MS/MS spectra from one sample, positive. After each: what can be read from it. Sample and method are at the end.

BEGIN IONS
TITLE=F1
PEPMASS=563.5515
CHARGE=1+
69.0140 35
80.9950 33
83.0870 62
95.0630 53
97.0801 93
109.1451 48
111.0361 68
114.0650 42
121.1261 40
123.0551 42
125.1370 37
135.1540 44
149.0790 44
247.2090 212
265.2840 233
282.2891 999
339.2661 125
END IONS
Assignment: The ion is C36H71N2O2+. A better scan would help confirm this. Retention time: 17.4 min.

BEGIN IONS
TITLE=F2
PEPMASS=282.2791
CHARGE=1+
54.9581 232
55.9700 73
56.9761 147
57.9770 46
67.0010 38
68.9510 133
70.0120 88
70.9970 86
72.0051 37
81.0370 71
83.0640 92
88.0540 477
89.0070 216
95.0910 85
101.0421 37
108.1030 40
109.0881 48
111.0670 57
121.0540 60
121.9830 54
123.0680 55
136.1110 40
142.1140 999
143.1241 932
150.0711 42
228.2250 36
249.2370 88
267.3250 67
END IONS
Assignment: Tentative composition C18H36NO+. Some main peaks are unassigned, so the spectrum may be mixed. Retention time: 17.4 min.

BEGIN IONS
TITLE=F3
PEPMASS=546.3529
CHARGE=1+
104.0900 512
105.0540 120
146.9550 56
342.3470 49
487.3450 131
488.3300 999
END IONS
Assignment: Tentative composition C26H54NNaO7P+. A better scan would help confirm this. Retention time: 17.5 min.

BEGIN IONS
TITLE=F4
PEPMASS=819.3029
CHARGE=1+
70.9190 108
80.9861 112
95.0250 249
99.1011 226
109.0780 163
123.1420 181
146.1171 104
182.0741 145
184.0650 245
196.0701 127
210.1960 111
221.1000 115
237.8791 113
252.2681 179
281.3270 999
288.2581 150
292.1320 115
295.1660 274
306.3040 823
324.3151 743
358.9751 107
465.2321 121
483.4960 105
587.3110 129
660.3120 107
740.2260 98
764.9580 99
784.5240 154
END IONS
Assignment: Unknown. Retention time: 17.5 min.

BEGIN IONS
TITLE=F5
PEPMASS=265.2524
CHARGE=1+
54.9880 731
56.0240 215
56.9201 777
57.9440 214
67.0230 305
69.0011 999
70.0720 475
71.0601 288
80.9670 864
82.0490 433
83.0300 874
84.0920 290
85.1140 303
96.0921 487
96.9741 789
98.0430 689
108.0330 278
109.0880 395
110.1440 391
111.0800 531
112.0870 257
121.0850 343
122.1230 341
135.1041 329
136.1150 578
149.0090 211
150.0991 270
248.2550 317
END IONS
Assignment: Tentative composition C18H33O+. This ion alone may not settle the call. Some main peaks are unassigned, so the spectrum may be mixed. Retention time: 17.5 min.

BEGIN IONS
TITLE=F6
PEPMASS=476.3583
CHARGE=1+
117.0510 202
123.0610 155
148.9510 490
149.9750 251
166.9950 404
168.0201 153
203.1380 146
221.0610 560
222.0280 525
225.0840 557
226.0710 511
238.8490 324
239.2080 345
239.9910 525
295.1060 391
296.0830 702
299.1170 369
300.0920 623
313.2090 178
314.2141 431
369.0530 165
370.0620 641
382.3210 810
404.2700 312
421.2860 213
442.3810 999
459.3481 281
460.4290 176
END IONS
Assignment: Reads as siloxane background ion. A better scan would help confirm this. Confidence 0.93. Retention time: 17.5 min.

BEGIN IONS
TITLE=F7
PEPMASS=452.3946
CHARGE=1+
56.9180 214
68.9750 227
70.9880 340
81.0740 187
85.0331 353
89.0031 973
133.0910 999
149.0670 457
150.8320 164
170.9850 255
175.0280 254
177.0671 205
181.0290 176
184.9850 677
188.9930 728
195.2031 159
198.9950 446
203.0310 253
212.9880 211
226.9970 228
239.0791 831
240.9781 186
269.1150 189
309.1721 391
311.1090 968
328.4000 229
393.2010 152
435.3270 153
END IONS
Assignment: The ion is C24H54NO6+. A better scan would help confirm this. Retention time: 17.5 min.

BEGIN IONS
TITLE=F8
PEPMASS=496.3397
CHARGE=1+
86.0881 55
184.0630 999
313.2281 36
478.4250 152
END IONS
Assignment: The ion is C24H51NO7P+. A better scan would help confirm this. Retention time: 17.5 min.

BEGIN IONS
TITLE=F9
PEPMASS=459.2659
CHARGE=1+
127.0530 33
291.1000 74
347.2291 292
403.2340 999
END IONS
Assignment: Reads as siloxane background ion. A better scan would help confirm this. Confidence 0.93. Retention time: 17.5 min.

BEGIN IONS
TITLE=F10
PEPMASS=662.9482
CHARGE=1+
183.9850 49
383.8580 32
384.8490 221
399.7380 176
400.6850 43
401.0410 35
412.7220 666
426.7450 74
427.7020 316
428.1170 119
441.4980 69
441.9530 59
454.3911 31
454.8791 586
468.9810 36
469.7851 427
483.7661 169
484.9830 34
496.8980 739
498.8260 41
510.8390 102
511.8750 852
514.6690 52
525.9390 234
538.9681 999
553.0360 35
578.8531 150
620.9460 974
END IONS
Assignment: Reads as inorganic or metal-containing ion. Confidence 0.65. Retention time: 17.5 min.

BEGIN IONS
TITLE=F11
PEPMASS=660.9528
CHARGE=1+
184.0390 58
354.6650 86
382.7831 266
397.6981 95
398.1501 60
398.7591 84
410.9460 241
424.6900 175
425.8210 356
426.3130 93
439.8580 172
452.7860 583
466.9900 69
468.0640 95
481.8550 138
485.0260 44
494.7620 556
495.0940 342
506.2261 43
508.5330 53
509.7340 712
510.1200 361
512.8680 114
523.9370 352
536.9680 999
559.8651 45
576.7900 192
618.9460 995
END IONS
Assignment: Reads as inorganic or metal-containing ion. Confidence 0.65. Retention time: 17.5 min.

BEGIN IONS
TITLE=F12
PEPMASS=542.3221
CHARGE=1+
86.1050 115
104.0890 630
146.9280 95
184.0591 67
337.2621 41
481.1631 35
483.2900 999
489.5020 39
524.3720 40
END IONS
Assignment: Tentative composition C26H50NNaO7P+. This ion alone may not settle the call. Retention time: 17.5 min.

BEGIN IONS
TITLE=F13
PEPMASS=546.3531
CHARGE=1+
74.0370 39
88.0880 98
89.0770 31
102.1000 85
105.1141 199
119.0510 89
123.0801 31
146.9700 48
184.0750 258 C12H10NO+
312.0361 31
343.3100 31
488.2570 164
489.3541 999
530.3380 90
END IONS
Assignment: Tentative composition C26H54NNaO7P+. Confidence 0.85. Retention time: 17.5 min.

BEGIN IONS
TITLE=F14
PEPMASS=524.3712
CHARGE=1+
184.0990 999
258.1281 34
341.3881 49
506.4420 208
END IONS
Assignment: Tentative composition C26H55NO7P+. A better scan would help confirm this. Some main peaks are unassigned, so the spectrum may be mixed. Retention time: 17.5 min.

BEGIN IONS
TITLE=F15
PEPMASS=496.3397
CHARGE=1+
104.1281 683
105.0571 179 C7H7N+•
184.0511 999
185.0571 290
314.3560 37
479.3790 195
END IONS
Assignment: Tentative composition C24H51NO7P+. Confidence 0.68. Retention time: 17.5 min.

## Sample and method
Organism: Homo sapiens
MS platform: Orbitrap Eclipse
Preparation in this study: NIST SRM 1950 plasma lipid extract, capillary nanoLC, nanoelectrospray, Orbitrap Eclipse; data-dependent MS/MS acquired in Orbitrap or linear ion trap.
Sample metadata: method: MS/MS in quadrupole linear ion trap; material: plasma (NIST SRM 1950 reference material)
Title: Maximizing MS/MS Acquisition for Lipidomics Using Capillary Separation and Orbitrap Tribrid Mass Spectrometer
